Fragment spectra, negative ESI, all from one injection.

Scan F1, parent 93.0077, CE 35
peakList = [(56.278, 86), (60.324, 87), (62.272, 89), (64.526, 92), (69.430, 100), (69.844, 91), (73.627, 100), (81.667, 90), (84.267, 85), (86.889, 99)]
Likely inorganic or metal-containing ion. A better scan would help confirm this. (p = 0.78). It comes off at 7.3 min.

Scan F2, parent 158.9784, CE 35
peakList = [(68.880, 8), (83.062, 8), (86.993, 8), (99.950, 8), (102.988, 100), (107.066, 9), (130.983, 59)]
Likely magnesium adduct ion: MgC3H3O6-. (p = 0.86). It comes off at 7.2 min.

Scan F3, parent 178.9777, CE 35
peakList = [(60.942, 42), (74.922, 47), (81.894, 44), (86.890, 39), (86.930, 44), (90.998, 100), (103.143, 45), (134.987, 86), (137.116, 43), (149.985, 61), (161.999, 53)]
Likely inorganic or metal-containing ion. (p = 0.65). It comes off at 7.3 min.

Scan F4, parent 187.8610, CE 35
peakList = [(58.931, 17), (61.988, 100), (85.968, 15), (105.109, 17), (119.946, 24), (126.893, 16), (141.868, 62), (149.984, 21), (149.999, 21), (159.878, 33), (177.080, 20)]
Likely inorganic or metal-containing ion. A better scan would help confirm this. (p = 0.78). It comes off at 7.1 min.

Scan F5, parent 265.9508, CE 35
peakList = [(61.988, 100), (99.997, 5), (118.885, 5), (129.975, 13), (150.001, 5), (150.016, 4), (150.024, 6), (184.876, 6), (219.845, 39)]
Likely salt cluster ion: C3H3NO9Na3-. (p = 0.97). It comes off at 7.2 min.

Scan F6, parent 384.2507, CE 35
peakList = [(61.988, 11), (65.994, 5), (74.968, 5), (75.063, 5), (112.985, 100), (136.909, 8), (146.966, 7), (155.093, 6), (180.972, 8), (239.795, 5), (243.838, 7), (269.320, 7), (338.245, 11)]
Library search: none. No formula scored well. Losses from the precursor: CH2O2 to 338.245. It comes off at 7.2 min.

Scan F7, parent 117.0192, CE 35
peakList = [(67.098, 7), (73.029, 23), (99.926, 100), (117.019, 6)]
Best ion formula, uncertain: C4H5O4-. A better scan would help confirm this. The spectrum may be mixed. It comes off at 7.1 min.

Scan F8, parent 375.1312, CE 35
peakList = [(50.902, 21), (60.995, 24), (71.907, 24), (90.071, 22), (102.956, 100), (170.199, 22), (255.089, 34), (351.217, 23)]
Composition C17H19N4O6-; not identified further. Another ion of the same compound would help confirm this. Some main peaks are unassigned, so the spectrum may be mixed. It comes off at 7.2 min.

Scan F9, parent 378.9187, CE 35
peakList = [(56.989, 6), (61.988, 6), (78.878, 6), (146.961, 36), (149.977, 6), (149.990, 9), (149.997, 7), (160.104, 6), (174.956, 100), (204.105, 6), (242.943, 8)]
Likely inorganic or metal-containing ion. (p = 0.80). It comes off at 7.2 min.

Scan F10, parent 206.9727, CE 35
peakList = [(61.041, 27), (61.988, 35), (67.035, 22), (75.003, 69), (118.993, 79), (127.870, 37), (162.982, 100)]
Likely inorganic or metal-containing ion. A better scan would help confirm this. (p = 0.78). It comes off at 6.9 min.

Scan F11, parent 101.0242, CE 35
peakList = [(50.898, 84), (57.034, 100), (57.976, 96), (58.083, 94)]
Composition C4H5O3-; not identified further. A better scan would help confirm this. Some main peaks are unassigned, so the spectrum may be mixed. The spectrum may be mixed. It comes off at 7.2 min.

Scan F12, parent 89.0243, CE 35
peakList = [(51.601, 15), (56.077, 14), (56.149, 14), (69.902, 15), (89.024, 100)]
Composition C3H5O3-; not identified further. A better scan would help confirm this. It comes off at 6.9 min.

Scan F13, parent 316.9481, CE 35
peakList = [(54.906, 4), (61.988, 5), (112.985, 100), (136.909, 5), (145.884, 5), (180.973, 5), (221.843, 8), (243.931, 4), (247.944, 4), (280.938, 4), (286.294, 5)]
Likely inorganic or metal-containing ion. (p = 0.80). It comes off at 7.2 min.

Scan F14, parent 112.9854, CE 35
peakList = [(68.995, 100, "CF3- (loss of CO2)")]
Likely Trifluoroacetic acid, O=C(O)C(F)(F)F (C2HF3O2, [M-H]-). Class: Carboxylic acids and derivatives. (p = 0.81). It comes off at 7.0 min.
Candidates for C2HF3O2 [M-H]-, with the chance of each: Trifluoroacetic acid, O=C(O)C(F)(F)F 0.81 | none of these 0.19

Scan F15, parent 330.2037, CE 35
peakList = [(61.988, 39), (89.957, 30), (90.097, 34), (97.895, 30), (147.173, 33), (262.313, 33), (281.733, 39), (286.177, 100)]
Best ion formula, uncertain: C15H28N3O5-. Some main peaks are unassigned, so the spectrum may be mixed. It comes off at 7.2 min.

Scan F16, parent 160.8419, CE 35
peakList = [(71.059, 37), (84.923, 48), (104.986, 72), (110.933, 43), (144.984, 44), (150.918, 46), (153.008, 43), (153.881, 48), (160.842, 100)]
Likely inorganic or metal-containing ion. A better scan would help confirm this. (p = 0.69). It comes off at 7.2 min.

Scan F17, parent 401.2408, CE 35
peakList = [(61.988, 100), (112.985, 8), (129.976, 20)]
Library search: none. Tentative formulas, best first: C18H33N4O6- 0.36. It comes off at 7.2 min.

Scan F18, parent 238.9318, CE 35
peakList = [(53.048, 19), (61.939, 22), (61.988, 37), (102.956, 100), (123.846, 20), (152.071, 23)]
Likely inorganic or metal-containing ion. A better scan would help confirm this. (p = 0.78). It comes off at 7.0 min.

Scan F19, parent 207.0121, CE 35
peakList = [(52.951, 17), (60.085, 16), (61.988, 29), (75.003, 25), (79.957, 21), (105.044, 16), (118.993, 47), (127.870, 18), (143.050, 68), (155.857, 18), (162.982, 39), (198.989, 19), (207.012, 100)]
Composition C10H7O3S-; not identified further. Some main peaks are unassigned, so the spectrum may be mixed. It comes off at 7.2 min.

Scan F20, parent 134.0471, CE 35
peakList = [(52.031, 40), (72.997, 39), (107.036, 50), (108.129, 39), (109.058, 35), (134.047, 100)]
Best ion formula, uncertain: C5H4N5-. It comes off at 6.9 min.

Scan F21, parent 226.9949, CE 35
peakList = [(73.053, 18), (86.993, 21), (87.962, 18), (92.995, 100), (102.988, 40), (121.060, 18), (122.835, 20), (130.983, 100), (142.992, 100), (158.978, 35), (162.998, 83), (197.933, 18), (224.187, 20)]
Best ion formula, uncertain: C5H2F7O2-. This spectrum alone may not be enough to confirm it. Some main peaks are unassigned, so the spectrum may be mixed. The spectrum may be mixed. It comes off at 7.1 min.

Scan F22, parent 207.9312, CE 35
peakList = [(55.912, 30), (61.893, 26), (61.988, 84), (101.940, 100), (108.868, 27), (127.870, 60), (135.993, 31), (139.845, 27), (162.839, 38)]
Likely inorganic or metal-containing ion. (p = 0.65). It comes off at 7.0 min.

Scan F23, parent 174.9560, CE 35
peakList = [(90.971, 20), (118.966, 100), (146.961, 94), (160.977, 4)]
Likely calcium adduct ion: CaC3H3O6-. (p = 0.89). It comes off at 7.2 min.

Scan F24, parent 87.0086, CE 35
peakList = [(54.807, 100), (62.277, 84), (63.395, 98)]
Best ion formula, uncertain: C3H3O3-. Possibly formed in the source. Some main peaks are unassigned, so the spectrum may be mixed. It comes off at 7.3 min.

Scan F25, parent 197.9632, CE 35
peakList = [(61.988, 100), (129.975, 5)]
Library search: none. Tentative formulas, best first: C3H5NO5PS- 0.17. It comes off at 7.0 min.

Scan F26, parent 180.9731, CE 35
peakList = [(59.012, 9), (89.093, 9), (92.920, 20), (92.993, 51), (99.136, 9), (106.887, 8), (112.985, 100, "C2F3O2- (loss of CHNaO2)"), (136.983, 51, "C2HF3NaO2- (loss of CO2)"), (149.002, 10), (176.979, 10), (180.973, 13, "precursor")]
Likely Trifluoroacetic acid, O=C(O)C(F)(F)F (C2HF3O2, [M-H+HCOONa]-). Class: Carboxylic acids and derivatives. Another ion of the same compound would help confirm this. (p = 0.75). It comes off at 7.0 min.

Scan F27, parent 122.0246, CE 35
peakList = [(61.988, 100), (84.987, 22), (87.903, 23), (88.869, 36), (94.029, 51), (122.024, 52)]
Likely inorganic or metal-containing ion. (p = 0.65). It comes off at 7.2 min.

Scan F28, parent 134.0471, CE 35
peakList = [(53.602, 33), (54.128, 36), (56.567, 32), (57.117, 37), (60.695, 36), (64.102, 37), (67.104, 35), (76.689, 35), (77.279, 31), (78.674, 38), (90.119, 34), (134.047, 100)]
Best ion formula, uncertain: C5H4N5-. A better scan would help confirm this. Some main peaks are unassigned, so the spectrum may be mixed. It comes off at 7.0 min.

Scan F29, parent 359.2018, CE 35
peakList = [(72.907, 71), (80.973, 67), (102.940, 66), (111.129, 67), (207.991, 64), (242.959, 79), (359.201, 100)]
Composition C16H28N3O6-; not identified further. What was isolated is the M+1 isotope of that ion. It comes off at 7.3 min.

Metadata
Organism or sample type: Vibrio cholerae
Mass spectrometer: Thermo Fusion Orbitrap
This injection: material: bacterial cells; strain: N16961 background; method: rp neg; sample source: Bacterial origin; factor: mutanat
Title: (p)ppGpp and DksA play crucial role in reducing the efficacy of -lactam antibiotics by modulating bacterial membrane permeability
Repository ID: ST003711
